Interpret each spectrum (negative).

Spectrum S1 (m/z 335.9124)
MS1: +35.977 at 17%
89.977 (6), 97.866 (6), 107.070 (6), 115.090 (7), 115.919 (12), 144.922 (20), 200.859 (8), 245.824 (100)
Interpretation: Likely inorganic or metal-containing ion. (p = 0.80). Retention 22.9 min. Collision energy 21.5.

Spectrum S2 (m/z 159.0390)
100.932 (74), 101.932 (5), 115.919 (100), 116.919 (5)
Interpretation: Likely inorganic or metal-containing ion. (p = 0.80) The spectrum may be mixed. Retention 24.2 min. Collision energy 21.5.

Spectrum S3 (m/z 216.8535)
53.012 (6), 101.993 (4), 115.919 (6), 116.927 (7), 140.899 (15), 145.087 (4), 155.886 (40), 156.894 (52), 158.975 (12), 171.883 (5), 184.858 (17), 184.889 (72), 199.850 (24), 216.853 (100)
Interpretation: Likely inorganic or metal-containing ion. (p = 0.80) The spectrum may be mixed. Retention 27.8 min. Collision energy 21.5.

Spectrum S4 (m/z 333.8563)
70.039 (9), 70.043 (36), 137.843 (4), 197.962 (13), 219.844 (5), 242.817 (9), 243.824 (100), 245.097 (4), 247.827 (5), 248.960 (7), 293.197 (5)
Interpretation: Likely inorganic or metal-containing ion. This scan alone may not settle the call. (p = 0.78). Retention 30.3 min. Collision energy 21.5.

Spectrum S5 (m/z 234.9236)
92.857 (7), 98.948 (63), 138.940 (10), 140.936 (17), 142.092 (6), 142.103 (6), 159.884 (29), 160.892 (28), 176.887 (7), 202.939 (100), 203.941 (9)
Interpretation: Likely inorganic or metal-containing ion. (p = 0.80) The spectrum may be mixed. Retention 32.4 min. Collision energy 21.5.

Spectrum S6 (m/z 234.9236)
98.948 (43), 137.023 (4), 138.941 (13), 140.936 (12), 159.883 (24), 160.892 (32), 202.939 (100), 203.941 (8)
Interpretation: Likely inorganic or metal-containing ion. (p = 0.80) The spectrum may be mixed. Retention 34.7 min. Collision energy 21.5.

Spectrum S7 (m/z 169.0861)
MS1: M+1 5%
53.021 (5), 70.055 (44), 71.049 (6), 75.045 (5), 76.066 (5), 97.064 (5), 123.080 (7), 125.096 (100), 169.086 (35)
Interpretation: Losses from the precursor: CO2 to 125.096. Retention 35.8 min. Collision energy 21.5.

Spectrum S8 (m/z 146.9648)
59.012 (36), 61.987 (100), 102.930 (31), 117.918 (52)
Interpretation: Likely inorganic or metal-containing ion. (p = 0.80) The spectrum may be mixed. Retention 38.3 min. Collision energy 21.5.

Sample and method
Organism: Solanum lycopersicum
MS platform: Thermo Q Exactive Plus Orbitrap
Material: roots
Strain: Moneymaker
Extract: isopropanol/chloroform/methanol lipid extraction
Method: C30 reversed phase, negative mode
Treatment: control (no waterlogging)
Sample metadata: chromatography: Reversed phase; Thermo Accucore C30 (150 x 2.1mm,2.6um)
Data set: Hypoxia-driven dynamics of tomato root lipidome
Accession: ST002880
